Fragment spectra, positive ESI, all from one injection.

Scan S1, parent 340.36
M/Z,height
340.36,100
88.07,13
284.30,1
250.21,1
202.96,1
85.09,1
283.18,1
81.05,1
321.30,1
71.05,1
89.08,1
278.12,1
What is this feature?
Best ion formula, uncertain: C22H46NO+. A better scan would help confirm this. (p = 0.63). It comes off at 328 s.

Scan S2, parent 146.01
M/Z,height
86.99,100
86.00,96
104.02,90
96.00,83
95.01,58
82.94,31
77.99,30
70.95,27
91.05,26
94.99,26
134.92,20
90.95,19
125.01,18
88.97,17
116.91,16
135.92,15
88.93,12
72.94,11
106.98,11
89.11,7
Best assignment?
Likely inorganic or metal-containing ion. A better scan would help confirm this. (p = 0.63). It comes off at 231 s.

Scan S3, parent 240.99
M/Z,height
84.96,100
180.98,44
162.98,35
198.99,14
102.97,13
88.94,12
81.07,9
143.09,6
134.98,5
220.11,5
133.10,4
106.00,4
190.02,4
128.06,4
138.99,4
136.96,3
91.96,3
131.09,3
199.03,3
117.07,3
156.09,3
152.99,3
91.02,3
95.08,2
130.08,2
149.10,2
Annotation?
Likely inorganic or metal-containing ion. (p = 0.80). It comes off at 205 s.

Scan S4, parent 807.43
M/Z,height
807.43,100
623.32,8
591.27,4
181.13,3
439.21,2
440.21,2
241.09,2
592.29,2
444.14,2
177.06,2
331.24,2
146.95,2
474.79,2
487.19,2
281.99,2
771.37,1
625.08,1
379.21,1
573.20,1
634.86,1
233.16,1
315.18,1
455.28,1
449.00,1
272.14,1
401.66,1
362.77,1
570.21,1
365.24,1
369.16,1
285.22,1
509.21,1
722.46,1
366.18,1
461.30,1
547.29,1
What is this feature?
[M+K]+ of C41H68O13; best candidate, uncertain: CCC(O)CC1CCC(C(C)C(=O)OC(C)CC2CCC(C(C)C(=O)OC(C)CC3CCC(C(C)C(=O)OC(C)CC4CCC(C(C)C(=O)O)O4)O3)O2)O1. Class: Carboxylic acids and derivatives. This ion alone may not settle the call. (p = 0.53). It comes off at 258 s.

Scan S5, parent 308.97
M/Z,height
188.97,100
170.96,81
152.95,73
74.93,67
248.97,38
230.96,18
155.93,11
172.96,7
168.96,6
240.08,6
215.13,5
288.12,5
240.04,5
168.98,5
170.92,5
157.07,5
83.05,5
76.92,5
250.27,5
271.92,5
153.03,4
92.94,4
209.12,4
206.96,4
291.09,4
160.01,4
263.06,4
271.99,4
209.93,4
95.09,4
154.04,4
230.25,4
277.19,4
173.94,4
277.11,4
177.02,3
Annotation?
Likely inorganic or metal-containing ion. (p = 0.80). It comes off at 208 s.

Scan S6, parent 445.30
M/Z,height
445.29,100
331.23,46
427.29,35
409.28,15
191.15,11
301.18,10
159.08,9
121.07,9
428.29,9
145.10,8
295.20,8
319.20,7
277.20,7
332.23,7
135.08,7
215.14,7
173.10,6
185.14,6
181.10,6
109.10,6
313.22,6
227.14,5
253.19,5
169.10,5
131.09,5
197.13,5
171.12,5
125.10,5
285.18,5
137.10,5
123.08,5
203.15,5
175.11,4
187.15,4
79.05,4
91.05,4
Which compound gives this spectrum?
Best ion formula, uncertain: C27H41O5+. (p = 0.87). It comes off at 209 s.
Ranked candidates for C27H40O5 [M+H]+: CC1CCC2(OC1)OC1CC3C4=C(CC(=O)C3(C)C1C2C)C1(C)CC(O)C(O)CC1CC4 (22%); 9(11)-Dehydromanogenin, CC1CCC2(OC1)OC1CC3C4CCC5CC(O)C(O)CC5(C)C4=CC(=O)C3(C)C1C2C (5%); Kammogenin, CC1CCC2(OC1)OC1CC3C4CC=C5CC(O)C(O)CC5(C)C4CC(=O)C3(C)C1C2C (4%); not listed (69%)

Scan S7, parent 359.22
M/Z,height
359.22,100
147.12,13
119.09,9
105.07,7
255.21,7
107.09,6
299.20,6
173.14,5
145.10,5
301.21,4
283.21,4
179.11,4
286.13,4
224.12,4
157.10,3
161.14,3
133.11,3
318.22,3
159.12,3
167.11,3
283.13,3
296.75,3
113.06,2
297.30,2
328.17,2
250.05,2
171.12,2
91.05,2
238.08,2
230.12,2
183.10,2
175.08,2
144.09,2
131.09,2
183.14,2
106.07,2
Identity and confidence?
Best ion formula, uncertain: C22H31O4+. (p = 0.79). It comes off at 202 s.

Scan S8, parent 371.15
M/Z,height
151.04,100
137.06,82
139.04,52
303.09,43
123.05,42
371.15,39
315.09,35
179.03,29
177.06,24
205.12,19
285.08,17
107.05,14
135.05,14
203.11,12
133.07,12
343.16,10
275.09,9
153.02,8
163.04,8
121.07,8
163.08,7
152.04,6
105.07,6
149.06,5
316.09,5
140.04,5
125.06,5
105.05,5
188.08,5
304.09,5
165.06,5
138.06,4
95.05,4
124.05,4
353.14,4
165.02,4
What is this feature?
Best ion formula, uncertain: C19H24NaO6+. A better scan would help confirm this. (p = 0.50). It comes off at 213 s.
Ranked candidates for C19H24O6 [M+Na]+: CC(=O)OC1CCC(C)C2(C)C(OC(C)=O)c3c(C)coc3C(=O)C12 (37%); not listed (63%)

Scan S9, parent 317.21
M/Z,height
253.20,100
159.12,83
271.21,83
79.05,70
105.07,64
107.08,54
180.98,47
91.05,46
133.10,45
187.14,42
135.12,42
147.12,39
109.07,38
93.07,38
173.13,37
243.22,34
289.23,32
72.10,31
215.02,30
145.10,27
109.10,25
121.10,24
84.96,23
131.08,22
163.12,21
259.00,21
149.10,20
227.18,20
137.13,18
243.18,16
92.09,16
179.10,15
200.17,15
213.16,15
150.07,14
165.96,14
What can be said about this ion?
Composition C20H29O3+; not identified further. It comes off at 203 s.

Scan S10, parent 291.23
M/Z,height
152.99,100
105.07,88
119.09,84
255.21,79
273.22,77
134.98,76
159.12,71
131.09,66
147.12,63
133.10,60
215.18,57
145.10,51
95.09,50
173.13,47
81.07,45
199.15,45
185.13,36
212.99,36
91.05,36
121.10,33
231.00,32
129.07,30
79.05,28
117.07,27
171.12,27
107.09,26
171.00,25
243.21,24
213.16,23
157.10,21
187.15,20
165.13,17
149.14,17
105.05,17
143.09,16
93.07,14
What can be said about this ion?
Composition C19H31O2+; not identified further. Class: Steroids and steroid derivatives. (p = 1.00). It comes off at 190 s.
Ranked candidates for C19H30O2 [M+H]+: Dihydrotestosterone, CC12CCC3C(CCC4CC(=O)CCC43C)C1CCC2O (14%); 3-Hydroxyandrostan-16-one, CC12CCC3C(CCC4CC(O)CCC43C)C1CC(=O)C2 (3%); not listed (83%)

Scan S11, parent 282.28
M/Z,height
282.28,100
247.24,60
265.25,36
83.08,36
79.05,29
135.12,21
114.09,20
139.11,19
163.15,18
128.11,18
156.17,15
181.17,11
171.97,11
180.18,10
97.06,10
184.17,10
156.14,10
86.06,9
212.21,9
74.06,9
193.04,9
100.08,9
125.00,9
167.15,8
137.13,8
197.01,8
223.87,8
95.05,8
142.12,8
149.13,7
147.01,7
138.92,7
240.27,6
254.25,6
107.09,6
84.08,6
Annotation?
Likely the lipid FA 18:1 amide (C18H35NO, [M+H]+). (p = 0.76). It comes off at 276 s.

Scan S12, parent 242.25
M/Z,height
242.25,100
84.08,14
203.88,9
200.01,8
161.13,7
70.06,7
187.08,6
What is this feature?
Best ion formula, uncertain: C15H32NO+. It comes off at 289 s.

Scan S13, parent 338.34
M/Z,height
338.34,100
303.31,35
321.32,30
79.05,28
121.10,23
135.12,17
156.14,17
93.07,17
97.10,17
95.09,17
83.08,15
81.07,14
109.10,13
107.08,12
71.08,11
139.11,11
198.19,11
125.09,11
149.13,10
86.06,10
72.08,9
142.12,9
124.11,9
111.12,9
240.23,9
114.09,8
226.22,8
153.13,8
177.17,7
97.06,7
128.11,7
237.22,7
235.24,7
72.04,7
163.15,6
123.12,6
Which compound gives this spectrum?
Tentatively the lipid FA 22:1 amide (C22H43NO, [M+H]+). (p = 0.59). It comes off at 318 s.

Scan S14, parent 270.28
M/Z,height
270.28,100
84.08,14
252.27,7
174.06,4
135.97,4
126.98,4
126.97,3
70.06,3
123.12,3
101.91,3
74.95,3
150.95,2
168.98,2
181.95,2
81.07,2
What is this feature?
Best ion formula, uncertain: C17H36NO+. A better scan would help confirm this. (p = 0.69). It comes off at 306 s.

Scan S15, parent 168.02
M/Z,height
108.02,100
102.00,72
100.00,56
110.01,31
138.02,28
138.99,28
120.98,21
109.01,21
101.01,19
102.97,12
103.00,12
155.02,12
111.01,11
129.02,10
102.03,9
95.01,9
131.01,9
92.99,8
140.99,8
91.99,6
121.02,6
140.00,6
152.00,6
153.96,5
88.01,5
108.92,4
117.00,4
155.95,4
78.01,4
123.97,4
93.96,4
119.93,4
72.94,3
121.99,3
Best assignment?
Reads as magnesium adduct ion (MgC5H8N2OS+). (p = 0.67). It comes off at 188 s.

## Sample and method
Acquired on: Maxis II HD Bruker q-TOF
Run type: standard
Study: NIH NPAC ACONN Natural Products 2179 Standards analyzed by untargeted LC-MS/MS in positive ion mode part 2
